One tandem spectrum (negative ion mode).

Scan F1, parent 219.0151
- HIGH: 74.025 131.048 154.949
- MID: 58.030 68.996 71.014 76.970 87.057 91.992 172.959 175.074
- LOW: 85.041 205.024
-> Fragments with one fitting formula: 71.014 C3H3O2-. The spectrum may be mixed. Observed at 12.2 min. Collision energy 53.

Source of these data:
Acquired on: Thermo Q Exactive Orbitrap
Sample: run type: pooled QC; material: Duodenum; chromatography: HILIC; Merck SeQuant ZIC-HILIC (150 x 2.1 mm, 5 µm)
Study: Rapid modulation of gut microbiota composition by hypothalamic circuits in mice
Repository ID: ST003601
